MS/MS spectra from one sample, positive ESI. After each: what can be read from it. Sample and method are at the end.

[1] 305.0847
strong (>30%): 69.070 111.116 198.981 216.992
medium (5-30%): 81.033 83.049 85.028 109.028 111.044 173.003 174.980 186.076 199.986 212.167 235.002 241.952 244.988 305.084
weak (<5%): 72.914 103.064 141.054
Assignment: Fragments with one fitting formula: 69.070 C5H9+. Retention time: 91 s.

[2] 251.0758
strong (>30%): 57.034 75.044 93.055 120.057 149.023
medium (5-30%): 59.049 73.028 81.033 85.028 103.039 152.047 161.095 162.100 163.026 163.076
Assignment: Fragments with one fitting formula: 103.039 C4H7O3+, 93.055 C3H9O3+, 75.044 C3H7O2+, 73.028 C3H5O2+, 59.049 C3H7O+, 57.034 C3H5O+. Retention time: 93 s.

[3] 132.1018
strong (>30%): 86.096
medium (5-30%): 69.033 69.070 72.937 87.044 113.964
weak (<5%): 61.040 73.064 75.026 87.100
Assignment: Fragments with one fitting formula: 87.044 C4H7O2+, 86.096 C5H12N+, 69.070 C5H9+. Often a marker: 86.096 (leucine or isoleucine immonium); isomers are possible. Retention time: 90 s.

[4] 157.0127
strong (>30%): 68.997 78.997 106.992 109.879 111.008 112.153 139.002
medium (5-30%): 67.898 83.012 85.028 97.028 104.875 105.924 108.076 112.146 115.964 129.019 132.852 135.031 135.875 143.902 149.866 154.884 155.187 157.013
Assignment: Fragments with one fitting formula: 111.008 C5H3O3+, 85.028 C4H5O2+. Retention time: 94 s.

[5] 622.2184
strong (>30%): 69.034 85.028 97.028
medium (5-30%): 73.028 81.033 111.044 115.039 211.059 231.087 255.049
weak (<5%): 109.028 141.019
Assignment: Fragments with one fitting formula: 115.039 C5H7O3+, 85.028 C4H5O2+, 73.028 C3H5O2+. Retention time: 90 s.

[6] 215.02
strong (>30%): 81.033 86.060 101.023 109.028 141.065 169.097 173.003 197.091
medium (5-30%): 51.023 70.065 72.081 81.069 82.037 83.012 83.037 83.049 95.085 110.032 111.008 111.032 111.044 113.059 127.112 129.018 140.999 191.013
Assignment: Fragments with one fitting formula: 111.008 C5H3O3+, 51.023 C4H3+. Retention time: 91 s.

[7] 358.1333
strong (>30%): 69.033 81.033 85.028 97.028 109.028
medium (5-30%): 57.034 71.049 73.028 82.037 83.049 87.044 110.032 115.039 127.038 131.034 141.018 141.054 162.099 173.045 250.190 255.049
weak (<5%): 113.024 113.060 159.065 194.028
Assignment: Fragments with one fitting formula: 115.039 C5H7O3+, 87.044 C4H7O2+, 85.028 C4H5O2+, 73.028 C3H5O2+, 57.034 C3H5O+. Retention time: 87 s.

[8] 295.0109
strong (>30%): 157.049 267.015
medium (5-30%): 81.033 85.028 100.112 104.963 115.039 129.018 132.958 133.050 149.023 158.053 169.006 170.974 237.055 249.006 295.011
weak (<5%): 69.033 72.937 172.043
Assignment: Fragments with one fitting formula: 115.039 C5H7O3+, 85.028 C4H5O2+. Retention time: 91 s.

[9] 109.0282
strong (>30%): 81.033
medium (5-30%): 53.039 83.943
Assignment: Fragments with one fitting formula: 53.039 C4H5+. Retention time: 95 s.

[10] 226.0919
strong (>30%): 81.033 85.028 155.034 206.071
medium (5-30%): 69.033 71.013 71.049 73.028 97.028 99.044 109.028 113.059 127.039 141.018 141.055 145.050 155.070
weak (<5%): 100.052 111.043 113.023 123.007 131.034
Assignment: Fragments with one fitting formula: 73.028 C3H5O2+. Retention time: 88 s.

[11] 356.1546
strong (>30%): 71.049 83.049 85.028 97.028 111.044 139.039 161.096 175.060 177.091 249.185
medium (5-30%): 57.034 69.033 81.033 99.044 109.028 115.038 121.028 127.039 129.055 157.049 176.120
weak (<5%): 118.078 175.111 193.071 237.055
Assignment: Fragments with one fitting formula: 85.028 C4H5O2+, 57.034 C3H5O+. Retention time: 92 s.

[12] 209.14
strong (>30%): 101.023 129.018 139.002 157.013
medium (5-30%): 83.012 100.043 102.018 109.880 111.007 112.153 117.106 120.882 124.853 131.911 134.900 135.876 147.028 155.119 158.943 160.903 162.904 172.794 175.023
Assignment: No annotation. Retention time: 95 s.

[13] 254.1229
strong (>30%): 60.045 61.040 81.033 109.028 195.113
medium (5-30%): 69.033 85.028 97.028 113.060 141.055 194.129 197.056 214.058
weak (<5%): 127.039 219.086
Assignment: Fragments with one fitting formula: 85.028 C4H5O2+, 60.045 C2H6NO+. Retention time: 87 s.

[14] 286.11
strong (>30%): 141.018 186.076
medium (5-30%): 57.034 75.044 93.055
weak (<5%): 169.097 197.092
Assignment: Fragments with one fitting formula: 93.055 C3H9O3+, 75.044 C3H7O2+, 57.034 C3H5O+. Retention time: 91 s.

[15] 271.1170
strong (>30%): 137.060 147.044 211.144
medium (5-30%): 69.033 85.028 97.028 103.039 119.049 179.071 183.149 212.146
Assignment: Fragments with one fitting formula: 103.039 C4H7O3+, 85.028 C4H5O2+. Retention time: 96 s.

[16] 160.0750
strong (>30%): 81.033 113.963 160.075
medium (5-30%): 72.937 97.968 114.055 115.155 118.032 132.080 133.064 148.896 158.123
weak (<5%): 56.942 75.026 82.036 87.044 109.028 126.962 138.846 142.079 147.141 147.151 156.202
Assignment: Fragments with one fitting formula: 132.080 C9H10N+. Retention time: 95 s.

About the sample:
Listed for the study as a whole: Bacteria, Fungi
Mass spectrometer: Q Exactive Plus
Preparation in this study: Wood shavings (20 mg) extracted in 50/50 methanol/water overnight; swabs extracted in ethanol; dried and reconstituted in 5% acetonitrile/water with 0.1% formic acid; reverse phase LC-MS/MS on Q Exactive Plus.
Extract: 50% methanol soak
Method: reverse phase LC-MS/MS, Q Exactive Plus
Material: wood shavings extract
Dataset: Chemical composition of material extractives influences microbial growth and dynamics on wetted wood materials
Tags: metabolomics, built environment, wood
